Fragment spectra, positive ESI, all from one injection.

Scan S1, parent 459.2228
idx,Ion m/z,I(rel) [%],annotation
1,211.1689,100,C13H23O2+
2,193.1596,80,
3,135.1165,65,C10H15+
4,175.1481,55,C13H19+
5,109.1010,49,C8H13+
6,119.0852,40,C9H11+
7,137.0958,19,C9H13O+
8,133.1022,18,
9,85.0284,14,C4H5O2+
10,95.0853,12,C7H11+
11,127.0392,9,C6H7O3+
12,121.1020,8,
13,81.0691,7,C6H9+
14,151.1479,6,C11H19+
15,151.1108,6,C10H15O+
16,107.0847,6,C8H11+
17,123.0792,5,C8H11O+
18,71.0480,5,C4H7O+
19,69.0325,4,C4H5O+
20,105.0178,4,C3H5O4+
21,110.1047,4,
22,211.0971,4,
23,109.0274,4,
24,97.0275,3,
25,159.0287,3,
26,180.0622,3,
27,229.1215,3,
28,87.0090,3,
29,117.0185,3,
30,113.0907,3,
31,211.2226,3,
32,43.0172,3,
33,435.1898,3,
34,109.0608,3,
35,73.0272,3,
36,176.0811,3,
Annotation: Tentatively CC1=CC(=O)CC(C)(C)C1CCC(C)OC1OC(COC(=O)CC(=O)O)C(O)C(O)C1O or a related isomer (C22H34O10, [M+H]+). Likely class: Fatty Acyls. Confidence 0.69. Eluted at 93 s.
Candidates for C22H34O10 [M+H]+, with the chance of each: CC1=CC(=O)CC(C)(C)C1CCC(C)OC1OC(COC(=O)CC(=O)O)C(O)C(O)C1O (0.69); none of these (0.31)

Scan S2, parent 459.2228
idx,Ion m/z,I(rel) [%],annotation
1,109.1011,100,C8H13+
2,135.1169,55,C10H15+
3,95.0855,36,C7H11+
4,107.0855,22,C8H11+
5,133.1014,20,C10H13+
6,69.0698,18,C5H9+
7,123.0801,16,C8H11O+
8,69.0336,15,C4H5O+
9,137.0951,13,C9H13O+
10,93.0702,13,C7H9+
11,193.1584,12,C13H21O+
12,123.1167,11,C9H15+
13,121.1014,11,C9H13+
14,43.0545,11,C3H7+
15,43.0172,9,C2H3O+
16,151.1473,9,C11H19+
17,119.0870,9,
18,85.0278,9,C4H5O2+
19,55.0534,9,C4H7+
20,81.0696,9,C6H9+
21,67.0540,8,C5H7+
22,81.0333,7,C5H5O+
23,83.0856,7,C6H11+
24,109.0638,7,C7H9O+
25,109.0289,6,C6H5O2+
26,153.1282,6,
27,83.0495,6,C5H7O+
28,139.1117,6,C9H15O+
29,99.0435,5,C5H7O2+
30,151.1106,5,C10H15O+
31,99.0801,5,C6H11O+
32,175.1480,4,C13H19+
33,149.1306,4,
34,109.1403,4,
35,91.0544,3,
36,193.1129,3,
Annotation: Tentatively CC1=CC(=O)CC(C)(C)C1CCC(C)OC1OC(COC(=O)CC(=O)O)C(O)C(O)C1O or a related isomer (C22H34O10, [M+H]+). Likely class: Fatty Acyls. Confidence 0.51. Eluted at 93 s.
Candidates for C22H34O10 [M+H]+, with the chance of each: CC1=CC(=O)CC(C)(C)C1CCC(C)OC1OC(COC(=O)CC(=O)O)C(O)C(O)C1O (0.38); none of these (0.62)

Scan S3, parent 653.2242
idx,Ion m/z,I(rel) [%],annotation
1,151.0384,100,C8H7O3+
2,323.1280,71,C20H19O4+
3,175.0753,71,C11H11O2+
4,325.1431,51,C20H21O4+
5,313.0911,50,C14H17O8+
6,163.0749,41,C10H11O2+
7,653.2260,34,C34H37O13+ precursor
8,137.0594,28,C8H9O2+
9,169.0494,17,C8H9O4+
10,311.1266,13,C19H19O4+
11,341.1365,12,C20H21O5+
12,329.0868,8,C14H17O9+
13,623.2070,7,
14,295.0802,6,C14H15O7+
15,201.0898,6,C13H13O2+
16,209.0784,5,
17,292.1106,5,
18,207.0706,4,
19,326.1459,4,
20,605.2015,4,
21,492.1959,4,
22,354.3323,4,
23,285.1340,4,
24,617.2012,3,
25,283.0773,3,
26,395.1523,3,
27,263.1053,2,
28,636.3880,2,
29,326.2732,2,
30,127.0395,2,
31,293.1027,2,
32,191.1077,2,
33,609.2666,2,
34,635.2071,2,
35,151.0990,2,
36,175.1438,2,
Annotation: Likely formula C34H38O14 ([M+H-H2O]+, ion C34H37O13+). This scan alone may not settle the call. Confidence 0.72. Eluted at 94 s.
Candidates for C34H38O14 [M+H-H2O]+, with the chance of each: COc1cc(C(=O)OCC2OC(Oc3ccc(C4OCC5C(c6ccc(O)c(OC)c6)OCC45)cc3OC)C(O)C(O)C2O)ccc1O (0.25); none of these (0.75)

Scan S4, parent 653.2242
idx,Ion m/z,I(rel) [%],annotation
1,151.0384,100,C8H7O3+
2,175.0751,59,C11H11O2+
3,137.0599,50,C8H9O2+
4,323.1273,32,C20H19O4+
5,163.0753,18,C10H11O2+
6,295.0815,16,C14H15O7+
7,169.0502,14,
8,199.0753,10,C13H11O2+
9,311.1279,8,C19H19O4+
10,291.1024,8,C19H15O3+
11,161.0591,6,C10H9O2+
12,325.1422,5,C20H21O4+
13,327.1407,5,
14,569.2828,4,
15,377.1380,4,
16,151.1010,4,
17,295.1329,3,
18,313.0893,3,
19,599.1879,3,
20,539.1724,3,
21,253.0689,3,
22,437.1664,3,
23,179.0680,2,
24,85.0287,2,
25,77.0380,2,
Annotation: Likely formula C34H38O14 ([M+H-H2O]+, ion C34H37O13+). This scan alone may not settle the call. Confidence 0.72. Eluted at 94 s.
Candidates for C34H38O14 [M+H-H2O]+, with the chance of each: COc1cc(C(=O)OCC2OC(Oc3ccc(C4OCC5C(c6ccc(O)c(OC)c6)OCC45)cc3OC)C(O)C(O)C2O)ccc1O (0.25); none of these (0.75)

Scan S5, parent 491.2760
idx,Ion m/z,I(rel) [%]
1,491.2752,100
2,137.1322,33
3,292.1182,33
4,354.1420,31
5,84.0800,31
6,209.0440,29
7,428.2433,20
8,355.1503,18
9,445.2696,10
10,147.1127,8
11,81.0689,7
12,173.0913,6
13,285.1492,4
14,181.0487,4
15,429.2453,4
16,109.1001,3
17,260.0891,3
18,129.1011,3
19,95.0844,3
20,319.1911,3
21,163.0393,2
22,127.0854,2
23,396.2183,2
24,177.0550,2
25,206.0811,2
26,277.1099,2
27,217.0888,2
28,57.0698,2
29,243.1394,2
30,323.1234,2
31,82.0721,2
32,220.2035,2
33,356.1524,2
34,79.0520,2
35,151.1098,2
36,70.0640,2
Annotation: Candidate ion formulas, none certain: C26H39N2O7+ (score 0.86, explains 97%). If right, neutral C26H38N2O7, [M+H]+. If C26H39N2O7+: fragments: 445.2696 C25H37N2O5+, 428.2433 C25H34NO5+, 355.1503 C16H23N2O7+, 323.1234 C15H19N2O6+, 319.1911 C19H27O4+, 292.1182 C15H18NO5+, 285.1492 C18H21O3+, 209.0440 C10H9O5+, 206.0811 C11H12NO3+, 181.0487 C9H9O4+, 177.0550 C10H9O3+, 173.0913 C7H13N2O3+, 163.0393 C9H7O3+, 147.1127 C6H15N2O2+, 137.1322 C10H17+, 129.1011 C6H13N2O+, 127.0854 C6H11N2O+, 109.1001 C8H13+, 95.0844 C7H11+, 84.0800 C5H10N+, 81.0689 C6H9+, 70.0640 C4H8N+, 57.0698 C4H9+. Neutral losses: CH2O2 to 445.2696. Eluted at 94 s.

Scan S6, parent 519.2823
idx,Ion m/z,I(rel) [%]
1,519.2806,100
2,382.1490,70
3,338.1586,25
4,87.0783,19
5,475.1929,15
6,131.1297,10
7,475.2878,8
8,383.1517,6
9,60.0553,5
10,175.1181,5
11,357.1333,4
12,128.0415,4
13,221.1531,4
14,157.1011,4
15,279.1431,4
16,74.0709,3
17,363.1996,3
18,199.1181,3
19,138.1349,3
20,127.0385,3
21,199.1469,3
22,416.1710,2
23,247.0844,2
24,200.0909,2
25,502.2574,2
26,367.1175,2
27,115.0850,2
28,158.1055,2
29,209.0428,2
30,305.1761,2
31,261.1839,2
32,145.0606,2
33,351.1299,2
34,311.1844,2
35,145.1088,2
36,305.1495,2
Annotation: Candidate ion formulas, none certain: C26H39N4O7+ (score 0.26, explains 82%). Fragments with one fitting formula: 157.1011 C12H13+. Eluted at 95 s.

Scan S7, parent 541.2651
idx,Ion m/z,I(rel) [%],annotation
1,275.2009,100,C18H27O2+
2,271.1697,57,C18H23O2+
3,293.2108,41,C18H29O3+
4,257.1893,33,C18H25O+
5,137.0965,23,C9H13O+
6,317.1755,19,C19H25O4+
7,201.1267,16,C14H17O+
8,95.0850,15,C7H11+
9,239.1424,14,C17H19O+
10,93.0699,13,C7H9+
11,175.1478,13,C13H19+
12,113.0945,13,
13,133.0994,12,
14,211.1469,12,C16H19+
15,105.0188,11,C3H5O4+
16,175.1172,10,
17,159.1155,9,C12H15+
18,165.0892,9,
19,163.1120,9,C11H15O+
20,99.0812,9,
21,119.0862,8,
22,193.1587,8,C13H21O+
23,199.1457,8,
24,127.0385,8,C6H7O3+
25,267.1384,8,C18H19O2+
26,345.1701,8,C20H25O5+
27,217.1575,8,C15H21O+
28,187.1125,8,
29,173.1320,8,C13H17+
30,487.2345,7,
31,219.1376,7,C14H19O2+
32,161.0947,7,C11H13O+
33,205.1564,7,
34,149.0943,7,
35,71.0490,7,C4H7O+
36,135.1176,7,
Annotation: Tentative composition C27H41O11+. Confidence 0.55. Eluted at 95 s.

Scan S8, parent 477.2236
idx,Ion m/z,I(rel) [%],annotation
1,211.1478,100,C16H19+
2,197.1325,79,C15H17+
3,239.1428,27,C17H19O+
4,169.1003,26,C13H13+
5,182.1080,24,C14H14+•
6,196.1237,21,C15H16+•
7,271.1690,13,C18H23O2+
8,212.1505,10,
9,183.1162,10,C14H15+
10,155.0845,10,C12H11+
11,167.0851,7,C13H11+
12,171.1139,6,
13,142.0772,6,
14,171.0830,6,
15,107.0847,6,C8H11+
16,272.1745,5,
17,285.1521,5,C11H25O8+
18,93.0688,5,C7H9+
19,243.1374,5,C16H19O2+
20,55.0529,5,
21,67.0544,5,C5H7+
22,70.0637,5,
23,257.1138,4,C11H17N2O5+
24,170.1083,4,
25,157.0987,4,
26,110.1051,4,
27,55.0174,4,C3H3O+
28,95.0850,4,C7H11+
29,281.1506,4,
30,87.0546,4,C3H7N2O+
31,156.0918,4,
32,147.0780,4,
33,158.1169,4,
34,257.1534,4,
35,130.0954,4,
36,225.1245,4,
Annotation: Likely formula C24H32N2O8 ([M+H]+, ion C24H33N2O8+). This scan alone may not settle the call. Confidence 0.80. Eluted at 98 s.

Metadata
Sample origin: Thapsia garganica
Preparation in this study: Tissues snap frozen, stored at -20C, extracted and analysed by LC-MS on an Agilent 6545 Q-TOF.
Title: Thapsia Chemical Defense
Keywords: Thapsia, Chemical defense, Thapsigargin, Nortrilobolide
